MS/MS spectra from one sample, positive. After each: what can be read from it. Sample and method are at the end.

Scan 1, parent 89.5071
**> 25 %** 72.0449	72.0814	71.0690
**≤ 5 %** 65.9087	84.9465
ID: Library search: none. No formula scored well. Observed at 8.4 min.

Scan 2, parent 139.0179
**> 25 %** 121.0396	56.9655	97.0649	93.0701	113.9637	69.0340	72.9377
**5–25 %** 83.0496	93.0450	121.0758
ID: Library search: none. No formula scored well. Observed at 8.5 min.

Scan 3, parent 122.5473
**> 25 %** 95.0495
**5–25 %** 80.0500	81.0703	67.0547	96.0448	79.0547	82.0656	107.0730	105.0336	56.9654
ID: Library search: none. No formula scored well. Observed at 8.5 min.

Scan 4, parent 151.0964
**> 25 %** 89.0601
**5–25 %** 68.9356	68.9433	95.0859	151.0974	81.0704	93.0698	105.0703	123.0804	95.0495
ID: [M+H]+ of C6H14O4, probably Triethylene glycol, OCCOCCOCCO. Observed at 8.5 min.

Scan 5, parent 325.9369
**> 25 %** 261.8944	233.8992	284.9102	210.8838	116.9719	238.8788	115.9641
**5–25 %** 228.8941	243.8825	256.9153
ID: Likely inorganic or metal-containing ion. (p = 0.80). Observed at 8.5 min.

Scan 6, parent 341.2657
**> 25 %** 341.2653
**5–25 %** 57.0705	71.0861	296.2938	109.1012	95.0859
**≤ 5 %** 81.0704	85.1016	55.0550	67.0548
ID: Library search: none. No formula scored well. Small ions: 109.1012 C8H13+, 71.0861 C5H11+, 57.0705 C4H9+. Observed at 8.6 min.

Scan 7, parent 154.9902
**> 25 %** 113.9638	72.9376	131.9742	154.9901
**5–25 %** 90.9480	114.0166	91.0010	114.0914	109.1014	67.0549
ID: Likely inorganic or metal-containing ion. (p = 0.80). Observed at 8.6 min.

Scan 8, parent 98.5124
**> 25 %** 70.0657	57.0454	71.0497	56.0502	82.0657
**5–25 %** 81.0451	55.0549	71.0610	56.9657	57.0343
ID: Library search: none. No formula scored well. Observed at 8.6 min.

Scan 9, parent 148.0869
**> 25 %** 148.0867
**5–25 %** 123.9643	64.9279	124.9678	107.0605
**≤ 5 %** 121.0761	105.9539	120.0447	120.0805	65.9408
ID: Tentative composition C8H10N3+. Observed at 8.6 min.

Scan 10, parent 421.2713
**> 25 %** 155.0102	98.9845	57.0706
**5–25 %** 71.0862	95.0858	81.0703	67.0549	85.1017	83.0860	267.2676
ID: Tentative composition C21H42O6P+. Class: Glycerophospholipids. (p = 0.74). Observed at 8.6 min.
Ranked candidates for C21H41O6P [M+H]+: CPA(18:0/0:0), CCCCCCCCCCCCCCCCCC(=O)OCC1COP(=O)(O)O1, p=0.41; something else, p=0.59

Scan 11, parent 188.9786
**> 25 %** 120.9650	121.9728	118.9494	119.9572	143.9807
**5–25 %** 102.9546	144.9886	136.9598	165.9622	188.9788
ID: Likely inorganic or metal-containing ion. (p = 0.80). Observed at 8.6 min.

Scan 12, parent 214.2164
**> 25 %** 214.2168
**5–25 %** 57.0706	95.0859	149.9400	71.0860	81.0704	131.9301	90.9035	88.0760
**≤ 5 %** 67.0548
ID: C13H28NO+; most likely C13H27NO as [M+H]+. No structure assigned. (p = 0.87). Observed at 8.6 min.
Ranked candidates for C13H27NO [M+H]+: N-methyldodecanamide, CCCCCCCCCCCC(=O)NC, p=0.21; Tridecanamide, CCCCCCCCCCCCC(N)=O, p=0.08; N,N-dimethylundecanamide, CCCCCCCCCCC(=O)N(C)C, p=0.04; something else, p=0.67

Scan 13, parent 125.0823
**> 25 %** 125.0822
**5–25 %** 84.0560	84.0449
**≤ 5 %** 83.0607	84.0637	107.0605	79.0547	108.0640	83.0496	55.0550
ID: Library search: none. No formula scored well. Small ions: 84.0560 C3H6N3+, 84.0449 C4H6NO+, 83.0607 C4H7N2+. Observed at 8.7 min.

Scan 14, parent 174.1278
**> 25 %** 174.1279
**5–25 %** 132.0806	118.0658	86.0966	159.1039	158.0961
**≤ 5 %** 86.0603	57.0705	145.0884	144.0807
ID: [M+H]+ of C12H15N; probably 2,2,4-Trimethyl-1,2-dihydroquinoline, CC1=CC(C)(C)Nc2ccccc21 or a near isomer. Class: Quinolines and derivatives. (p = 0.70). Observed at 8.7 min.
Ranked candidates for C12H15N [M+H]+: 2,2,4-Trimethyl-1,2-dihydroquinoline, CC1=CC(C)(C)Nc2ccccc21, p=0.42; something else, p=0.58

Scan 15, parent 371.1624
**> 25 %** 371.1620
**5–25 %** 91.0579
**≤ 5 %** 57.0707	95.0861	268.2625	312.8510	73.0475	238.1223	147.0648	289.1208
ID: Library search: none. No formula scored well. Small ions: 95.0861 C7H11+. Observed at 8.7 min.

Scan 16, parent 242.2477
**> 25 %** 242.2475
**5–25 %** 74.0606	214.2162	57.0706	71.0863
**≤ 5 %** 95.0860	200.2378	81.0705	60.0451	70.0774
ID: C15H32NO+; most likely C15H31NO as [M+H]+. No structure assigned. (p = 0.88). Observed at 8.7 min.

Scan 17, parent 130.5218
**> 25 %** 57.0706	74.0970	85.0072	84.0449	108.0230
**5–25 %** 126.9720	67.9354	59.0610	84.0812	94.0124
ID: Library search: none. No formula scored well. Observed at 8.8 min.

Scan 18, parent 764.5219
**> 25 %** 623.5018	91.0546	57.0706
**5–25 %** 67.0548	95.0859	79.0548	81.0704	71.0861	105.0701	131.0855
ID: Composition C43H75NO8P+; not identified further. Class: Glycerophospholipids. (p = 1.00). Observed at 8.8 min.

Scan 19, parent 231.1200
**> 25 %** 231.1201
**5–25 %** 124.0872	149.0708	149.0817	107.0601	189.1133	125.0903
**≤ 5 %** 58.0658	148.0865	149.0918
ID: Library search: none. No formula scored well. Small ions: 124.0872 C6H10N3+, 107.0601 C6H7N2+. Observed at 8.9 min.

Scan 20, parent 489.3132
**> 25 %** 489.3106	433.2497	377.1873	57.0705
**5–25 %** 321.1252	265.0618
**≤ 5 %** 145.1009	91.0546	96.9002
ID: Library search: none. Formula candidates: C29H46O4P+, score 0.71. Top candidate: [M+H]+ of C29H45O4P. Small ions: 145.1009 C11H13+, 57.0705 C4H9+. Observed at 9.0 min.

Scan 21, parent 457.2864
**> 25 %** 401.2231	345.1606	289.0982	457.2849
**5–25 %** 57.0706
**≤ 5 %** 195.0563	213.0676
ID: Tentative composition C28H42O3P+. (p = 0.71). Observed at 9.0 min.
Ranked candidates for C28H41O3P [M+H]+: CC(C)(C)c1cc(C(C)(C)C)c2op(O)oc3c(C(C)(C)C)cc(C(C)(C)C)cc3c2c1, p=0.27; something else, p=0.73

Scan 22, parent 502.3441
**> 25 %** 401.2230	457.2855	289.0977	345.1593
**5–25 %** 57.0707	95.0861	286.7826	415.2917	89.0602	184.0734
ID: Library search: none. No formula scored well. Small ions: 95.0861 C7H11+, 89.0602 C4H9O2+, 57.0707 C4H9+. Observed at 9.0 min.

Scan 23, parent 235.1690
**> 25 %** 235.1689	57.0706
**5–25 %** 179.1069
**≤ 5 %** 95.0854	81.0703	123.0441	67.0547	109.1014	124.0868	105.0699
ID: [M+H]+ of C15H22O2, probably 3,5-Ditert-butyl-4-hydroxybenzaldehyde, CC(C)(C)c1cc(C=O)cc(C(C)(C)C)c1O. (p = 0.83). Observed at 9.0 min.
Ranked candidates for C15H22O2 [M+H]+: 3,5-Ditert-butyl-4-hydroxybenzaldehyde, CC(C)(C)c1cc(C=O)cc(C(C)(C)C)c1O, p=0.83; 3,5-Di-tert-butylsalicylaldehyde, CC(C)(C)c1cc(C=O)c(O)c(C(C)(C)C)c1, p=0.06; something else, p=0.11

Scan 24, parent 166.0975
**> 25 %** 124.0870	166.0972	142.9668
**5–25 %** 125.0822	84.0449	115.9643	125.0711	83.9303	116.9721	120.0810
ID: C8H12N3O+; most likely C8H11N3O as [M+H]+. No structure assigned. (p = 0.87). Observed at 9.0 min.
Ranked candidates for C8H11N3O [M+H]+: N-(2,5-dimethylpyrimidin-4-yl)acetamide, CC(=O)Nc1nc(C)ncc1C (in silico), p=0.08; N-(4,6-dimethylpyrimidin-2-yl)acetamide, CC(=O)Nc1nc(C)cc(C)n1, p=0.04; something else, p=0.88

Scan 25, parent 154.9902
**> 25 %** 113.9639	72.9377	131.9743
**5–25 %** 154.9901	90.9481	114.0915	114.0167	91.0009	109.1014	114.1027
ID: Likely inorganic or metal-containing ion. (p = 0.80). Observed at 9.0 min.

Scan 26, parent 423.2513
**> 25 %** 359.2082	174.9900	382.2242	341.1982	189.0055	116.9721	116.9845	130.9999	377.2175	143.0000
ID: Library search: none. No formula scored well. Observed at 9.1 min.

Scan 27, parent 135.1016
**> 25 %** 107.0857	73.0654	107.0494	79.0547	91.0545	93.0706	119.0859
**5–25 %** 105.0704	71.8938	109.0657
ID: Composition C6H15O3+; not identified further. Observed at 9.1 min.

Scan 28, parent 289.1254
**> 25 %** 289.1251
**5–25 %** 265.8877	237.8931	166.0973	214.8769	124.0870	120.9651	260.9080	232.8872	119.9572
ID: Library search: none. No formula scored well. Small ions: 166.0973 C8H12N3O+, 124.0870 C6H10N3+. Observed at 9.1 min.

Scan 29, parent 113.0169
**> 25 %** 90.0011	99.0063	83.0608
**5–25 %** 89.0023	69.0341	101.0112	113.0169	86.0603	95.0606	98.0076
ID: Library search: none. No formula scored well. Observed at 9.1 min.

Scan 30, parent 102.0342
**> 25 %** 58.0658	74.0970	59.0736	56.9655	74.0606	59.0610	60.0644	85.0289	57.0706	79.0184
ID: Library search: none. No formula scored well. Observed at 9.1 min.

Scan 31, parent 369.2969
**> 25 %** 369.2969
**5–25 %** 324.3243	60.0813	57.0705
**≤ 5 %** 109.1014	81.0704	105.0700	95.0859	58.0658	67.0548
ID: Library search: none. No formula scored well. Small ions: 109.1014 C8H13+, 60.0813 C3H10N+, 57.0705 C4H9+. Observed at 9.2 min.

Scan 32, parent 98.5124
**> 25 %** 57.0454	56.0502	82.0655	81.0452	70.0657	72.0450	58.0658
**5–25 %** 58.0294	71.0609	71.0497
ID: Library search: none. No formula scored well. Observed at 9.2 min.

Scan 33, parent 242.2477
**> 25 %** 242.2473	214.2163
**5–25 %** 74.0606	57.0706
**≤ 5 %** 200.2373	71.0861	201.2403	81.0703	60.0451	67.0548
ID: C15H32NO+; most likely C15H31NO as [M+H]+. No structure assigned. (p = 0.88). Observed at 9.2 min.

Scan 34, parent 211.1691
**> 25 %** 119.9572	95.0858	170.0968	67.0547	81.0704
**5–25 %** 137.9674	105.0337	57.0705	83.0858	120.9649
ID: Composition C13H23O2+; not identified further. Observed at 9.2 min.

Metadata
MS platform: Q Exactive
Run type: blank
Method: polar C18, positive mode, Q Exactive
Dataset: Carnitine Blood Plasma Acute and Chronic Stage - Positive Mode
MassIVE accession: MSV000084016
